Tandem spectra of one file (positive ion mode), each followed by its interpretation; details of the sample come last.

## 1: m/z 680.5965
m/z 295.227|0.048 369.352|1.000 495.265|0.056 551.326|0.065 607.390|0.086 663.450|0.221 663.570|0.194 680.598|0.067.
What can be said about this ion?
Tentatively CCCc1oc(CCCCCCCCC(=O)OC2CCC3(C)C(=CCC4C3CCC3(C)C(C(C)CCCC(C)C)CCC43)C2)c(C)c1C or a related isomer (C45H74O3, [M+NH4]+). Likely class: Steroids and steroid derivatives. It comes off at 605 s.
Peak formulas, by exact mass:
295.227 = C18H31O3+
369.352 = C27H45+
663.570 = C45H75O3+ loss of NH3
680.598 = C45H78NO3+ precursor

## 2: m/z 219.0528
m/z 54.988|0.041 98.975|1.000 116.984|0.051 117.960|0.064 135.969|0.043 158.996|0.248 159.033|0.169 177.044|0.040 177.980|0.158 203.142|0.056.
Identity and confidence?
Likely metal adduct ion. It comes off at 797 s.

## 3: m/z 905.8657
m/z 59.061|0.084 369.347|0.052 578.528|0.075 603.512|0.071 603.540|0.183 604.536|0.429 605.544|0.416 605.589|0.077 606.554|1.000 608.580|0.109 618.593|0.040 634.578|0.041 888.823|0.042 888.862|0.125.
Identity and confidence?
Ion formula C57H113N2O5+; adduct and structure open. This ion alone may not settle the call. It comes off at 677 s.

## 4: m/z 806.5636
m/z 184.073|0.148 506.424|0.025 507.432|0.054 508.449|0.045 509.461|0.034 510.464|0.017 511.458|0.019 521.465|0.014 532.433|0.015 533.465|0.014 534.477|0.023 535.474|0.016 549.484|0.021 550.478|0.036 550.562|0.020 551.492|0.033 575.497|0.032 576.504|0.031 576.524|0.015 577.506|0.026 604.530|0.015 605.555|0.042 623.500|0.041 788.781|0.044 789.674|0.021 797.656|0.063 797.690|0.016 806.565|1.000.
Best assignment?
A weak lead: PC 38:6, C46H80NO8P, [M+H]+. This scan alone may not settle the call. It comes off at 595 s.
Peak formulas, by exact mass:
184.073 = C5H15NO4P+
509.461 = C35H59NO+•
535.474 = C34H63O4+
604.530 = C38H70NO4+
806.565 = C46H81NO8P+ precursor

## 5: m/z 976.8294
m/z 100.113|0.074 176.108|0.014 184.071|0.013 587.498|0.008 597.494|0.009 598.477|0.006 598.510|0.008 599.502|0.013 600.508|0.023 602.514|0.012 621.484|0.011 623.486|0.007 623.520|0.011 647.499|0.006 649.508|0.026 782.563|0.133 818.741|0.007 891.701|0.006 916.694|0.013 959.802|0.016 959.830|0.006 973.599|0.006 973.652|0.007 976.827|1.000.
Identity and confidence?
Tentative composition C63H110NO6+. It comes off at 596 s.
Peak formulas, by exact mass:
176.108 = C11H14NO+
599.502 = C39H67O4+
600.508 = C39H68O4+•
602.514 = C38H68NO4+
621.484 = C41H65O4+
623.520 = C38H71O6+
647.499 = C43H67O4+
649.508 = C42H67NO4+•
818.741 = C55H96NO3+
959.802 = C63H107O6+ loss of NH3
976.827 = C63H110NO6+ precursor

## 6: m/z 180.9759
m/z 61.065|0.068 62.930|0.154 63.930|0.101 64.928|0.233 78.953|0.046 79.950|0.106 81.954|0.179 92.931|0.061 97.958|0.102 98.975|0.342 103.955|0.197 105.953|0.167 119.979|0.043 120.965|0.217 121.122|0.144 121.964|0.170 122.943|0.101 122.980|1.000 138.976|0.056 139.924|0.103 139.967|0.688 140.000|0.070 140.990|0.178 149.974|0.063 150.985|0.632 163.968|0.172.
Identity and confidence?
Likely inorganic or metal-containing ion. It comes off at 793 s.

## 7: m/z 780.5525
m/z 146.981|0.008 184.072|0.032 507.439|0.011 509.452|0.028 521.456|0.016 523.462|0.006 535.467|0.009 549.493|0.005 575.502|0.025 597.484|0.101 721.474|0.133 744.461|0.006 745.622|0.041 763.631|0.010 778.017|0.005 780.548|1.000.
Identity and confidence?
Tentative composition C42H80NNaO8P+. The call may need more than this one scan. It comes off at 724 s.
Peak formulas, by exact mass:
146.981 = C2H5NaO4P+
509.452 = C30H62NaO4+
721.474 = C39H71NaO8P+ loss of C3H9N
780.548 = C42H80NNaO8P+ precursor

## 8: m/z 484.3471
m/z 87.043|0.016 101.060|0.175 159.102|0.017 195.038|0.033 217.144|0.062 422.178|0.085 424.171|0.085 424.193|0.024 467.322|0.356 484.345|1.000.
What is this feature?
Precursor loses NH3 to 467.322. Formula candidates: C23H50NO9+ (54% of fragment height). The first would be C23H46O9 as [M+NH4]+. Assuming C23H50NO9+: main product ions: 467.322 C23H47O9+, 217.144 C11H21O4+, 159.102 C8H15O3+, 101.060 C5H9O2+, 87.043 C4H7O2+. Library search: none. It comes off at 801 s.

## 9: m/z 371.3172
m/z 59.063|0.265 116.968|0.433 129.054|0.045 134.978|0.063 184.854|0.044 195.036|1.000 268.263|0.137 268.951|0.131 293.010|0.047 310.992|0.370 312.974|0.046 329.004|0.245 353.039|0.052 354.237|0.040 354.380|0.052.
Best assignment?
Tentative composition C22H43O4+. The call may need more than this one scan. Much of the strong signal is not assigned to this ion. It comes off at 705 s.

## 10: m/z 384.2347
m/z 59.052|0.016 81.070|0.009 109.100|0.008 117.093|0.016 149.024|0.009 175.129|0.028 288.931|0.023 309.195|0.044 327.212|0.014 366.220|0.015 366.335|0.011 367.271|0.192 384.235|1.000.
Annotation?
Ion formula C18H35NNaO6+; adduct and structure open. This ion alone may not settle the call. It comes off at 582 s.

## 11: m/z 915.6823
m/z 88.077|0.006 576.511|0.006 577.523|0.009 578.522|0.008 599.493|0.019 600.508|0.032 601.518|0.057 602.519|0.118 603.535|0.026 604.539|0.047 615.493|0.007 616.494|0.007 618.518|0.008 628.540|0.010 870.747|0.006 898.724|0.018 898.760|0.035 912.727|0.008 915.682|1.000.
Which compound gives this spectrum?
Likely siloxane background ion. This scan alone may not settle the call. It comes off at 598 s.

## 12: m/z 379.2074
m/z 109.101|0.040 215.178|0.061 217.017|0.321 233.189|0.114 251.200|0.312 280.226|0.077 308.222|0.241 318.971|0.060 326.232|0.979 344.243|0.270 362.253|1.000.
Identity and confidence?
Tentative composition C16H31N2O8+. The call may need more than this one scan. Much of the strong signal is not assigned to this ion. It comes off at 786 s.

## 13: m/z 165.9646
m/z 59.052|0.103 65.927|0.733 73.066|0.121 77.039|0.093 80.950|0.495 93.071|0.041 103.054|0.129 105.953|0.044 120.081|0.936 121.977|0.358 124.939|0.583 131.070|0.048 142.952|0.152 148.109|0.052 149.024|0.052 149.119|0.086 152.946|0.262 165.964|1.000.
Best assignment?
Likely inorganic or metal-containing ion. It comes off at 873 s.

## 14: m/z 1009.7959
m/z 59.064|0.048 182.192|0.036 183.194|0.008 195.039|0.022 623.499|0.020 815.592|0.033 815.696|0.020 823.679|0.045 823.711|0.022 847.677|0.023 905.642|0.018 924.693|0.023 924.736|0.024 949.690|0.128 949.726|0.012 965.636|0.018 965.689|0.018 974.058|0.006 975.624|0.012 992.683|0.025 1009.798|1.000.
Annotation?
Tentative composition C65H105N2O6+. This ion alone may not settle the call. It comes off at 599 s.

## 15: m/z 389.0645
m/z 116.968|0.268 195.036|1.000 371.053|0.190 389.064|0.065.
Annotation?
The ion at 195.036 would be the monomer if this is a proton-bound dimer. Precursor loses H2O to 371.053. No formula scored well. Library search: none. It comes off at 692 s.

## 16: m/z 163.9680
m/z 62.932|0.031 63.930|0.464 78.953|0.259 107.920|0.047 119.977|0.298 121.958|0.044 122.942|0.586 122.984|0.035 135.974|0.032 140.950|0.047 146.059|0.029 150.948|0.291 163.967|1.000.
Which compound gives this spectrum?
Likely inorganic or metal-containing ion. It comes off at 689 s.

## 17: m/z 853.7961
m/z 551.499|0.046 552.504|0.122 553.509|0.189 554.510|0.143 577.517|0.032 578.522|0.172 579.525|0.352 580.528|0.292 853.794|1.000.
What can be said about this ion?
No formula scored well. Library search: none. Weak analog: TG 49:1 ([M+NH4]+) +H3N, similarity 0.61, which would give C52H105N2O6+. It comes off at 638 s.

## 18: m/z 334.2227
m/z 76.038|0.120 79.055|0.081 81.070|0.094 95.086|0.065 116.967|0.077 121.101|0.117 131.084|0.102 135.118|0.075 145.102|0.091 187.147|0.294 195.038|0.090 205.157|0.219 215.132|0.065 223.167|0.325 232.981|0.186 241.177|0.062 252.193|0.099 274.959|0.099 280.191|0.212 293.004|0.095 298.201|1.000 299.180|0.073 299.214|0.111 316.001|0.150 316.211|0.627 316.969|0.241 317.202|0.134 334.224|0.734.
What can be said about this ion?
Tentative composition C16H32NO6+. The call may need more than this one scan. It comes off at 848 s.
Peak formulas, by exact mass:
79.055 = C6H7+
81.070 = C6H9+
95.086 = C7H11+
121.101 = C9H13+
135.118 = C10H15+
145.102 = C11H13+
280.191 = C16H26NO3+ loss of 3 H2O
298.201 = C16H28NO4+ loss of 2 H2O
316.211 = C16H30NO5+ loss of H2O
334.224 = C16H32NO6+ precursor

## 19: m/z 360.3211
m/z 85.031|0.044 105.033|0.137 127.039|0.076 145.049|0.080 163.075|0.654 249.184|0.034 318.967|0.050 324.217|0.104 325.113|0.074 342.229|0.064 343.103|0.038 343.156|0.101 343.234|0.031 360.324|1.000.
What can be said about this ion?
Formula candidates: C19H42N3O3+ (36% of fragment height). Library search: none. It comes off at 843 s.

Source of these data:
Run type: pooled QC
Method: positive mode
Title: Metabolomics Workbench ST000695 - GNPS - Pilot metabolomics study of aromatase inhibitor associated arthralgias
